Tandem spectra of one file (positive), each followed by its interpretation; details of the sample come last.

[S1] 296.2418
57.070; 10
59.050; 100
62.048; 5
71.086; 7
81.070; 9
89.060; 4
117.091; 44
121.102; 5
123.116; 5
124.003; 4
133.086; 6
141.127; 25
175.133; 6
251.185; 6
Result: Ion formula probably C14H34NO5+. Observed at 1200 s.
Fragment ions: 57.070 C4H9+ | 59.050 C3H7O+ | 71.086 C5H11+ | 81.070 C6H9+ | 89.060 C4H9O2+ | 117.091 C6H13O2+ | 121.102 C9H13+ | 123.116 C9H15+ | 133.086 C6H13O3+ | 141.127 C9H17O+ | 251.185 C12H27O5+

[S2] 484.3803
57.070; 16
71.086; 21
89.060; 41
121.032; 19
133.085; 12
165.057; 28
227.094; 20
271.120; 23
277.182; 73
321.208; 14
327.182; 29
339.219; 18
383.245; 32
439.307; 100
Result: Low-mass fragments fit 133.085 C6H13O3+, 89.060 C4H9O2+, 71.086 C5H11+. Commonly read as 89.060 (polyethylene glycol unit), though other structures fit. No formula scored well. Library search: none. Observed at 1198 s.

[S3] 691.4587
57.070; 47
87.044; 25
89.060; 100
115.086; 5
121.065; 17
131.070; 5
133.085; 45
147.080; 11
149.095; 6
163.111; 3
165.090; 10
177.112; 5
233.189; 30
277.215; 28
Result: Tentatively Octoxynol-11, CC(C)(C)CC(C)(C)c1ccc(OCCOCCOCCOCCOCCOCCOCCOCCOCCOCCOCCO)cc1 (C36H66O12, [M+H]+). Observed at 1196 s.
Fragment ions: 57.070 C4H9+ | 87.044 C4H7O2+ | 89.060 C4H9O2+ | 121.065 C8H9O+ | 131.070 C6H11O3+ | 133.085 C6H13O3+ | 147.080 C10H11O+ | 149.095 C10H13O+ | 165.090 C10H13O2+ | 177.112 C8H17O4+ | 233.189 C16H25O+ | 277.215 C18H29O2+
Candidates for C36H66O12 [M+H]+, with the chance of each: Octoxynol-11, CC(C)(C)CC(C)(C)c1ccc(OCCOCCOCCOCCOCCOCCOCCOCCOCCOCCOCCO)cc1 53% | CCCCCCCCc1ccc(OCCOCCOCCOCCOCCOCCOCCOCCOCCOCCOCCO)cc1 5% | something else 42%

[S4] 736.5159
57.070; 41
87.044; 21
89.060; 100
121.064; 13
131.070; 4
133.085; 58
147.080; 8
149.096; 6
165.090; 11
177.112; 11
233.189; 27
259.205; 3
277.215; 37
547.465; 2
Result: Ion formula probably C38H74NO12+. Observed at 1195 s.
Fragment ions: 57.070 C4H9+ | 87.044 C4H7O2+ | 89.060 C4H9O2+ | 121.064 C8H9O+ | 131.070 C6H11O3+ | 133.085 C6H13O3+ | 147.080 C10H11O+ | 149.096 C10H13O+ | 165.090 C10H13O2+ | 177.112 C8H17O4+ | 233.189 C16H25O+ | 277.215 C18H29O2+
Candidates for C38H70O12 [M+NH4]+, with the chance of each: CCOCCOCCOCCOCCOCCOCCOCCOCCOCCOCCOCCOc1ccc(C(C)(C)CC(C)(C)C)cc1 (in silico) 17% | something else 83%

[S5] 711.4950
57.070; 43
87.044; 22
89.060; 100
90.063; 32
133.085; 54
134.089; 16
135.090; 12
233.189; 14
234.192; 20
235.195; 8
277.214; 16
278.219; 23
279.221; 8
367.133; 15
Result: Low-mass fragments fit 133.085 C6H13O3+, 89.060 C4H9O2+, 87.044 C4H7O2+. Commonly read as 133.085 (polyethylene glycol unit), 89.060 (polyethylene glycol unit), though other structures fit. No formula scored well. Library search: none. Observed at 1197 s.

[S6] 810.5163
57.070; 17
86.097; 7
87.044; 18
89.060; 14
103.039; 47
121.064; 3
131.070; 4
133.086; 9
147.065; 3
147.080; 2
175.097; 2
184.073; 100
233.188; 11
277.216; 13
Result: Low-mass fragments fit 133.086 C6H13O3+, 103.039 C4H7O3+, 89.060 C4H9O2+, 87.044 C4H7O2+, 86.097 C5H12N+, 57.070 C4H9+. No formula scored well. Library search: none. Observed at 1198 s.

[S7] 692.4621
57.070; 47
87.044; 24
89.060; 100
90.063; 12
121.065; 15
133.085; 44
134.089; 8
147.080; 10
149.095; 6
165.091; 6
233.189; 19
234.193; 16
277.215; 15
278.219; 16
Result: Ion formula probably C36H67O12+. What was isolated is the M+1 isotope of that ion. Observed at 1196 s.

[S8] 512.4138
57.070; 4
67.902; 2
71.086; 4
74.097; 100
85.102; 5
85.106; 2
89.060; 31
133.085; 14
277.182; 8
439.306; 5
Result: Ion formula probably C26H58NO8+. Likely class: Organooxygen compounds. Observed at 1199 s.
Fragment ions: 57.070 C4H9+ | 71.086 C5H11+ | 85.102 C6H13+ | 89.060 C4H9O2+ | 133.085 C6H13O3+

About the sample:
Organism or sample type: Loktanella acticola
Acquired on: Q Exactive Plus
Preparation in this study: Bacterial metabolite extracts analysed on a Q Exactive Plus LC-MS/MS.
Material: bacterial metabolite extract
Setting: Wadden Sea isolate
Data set: microbeMASST submission MPI Bremen
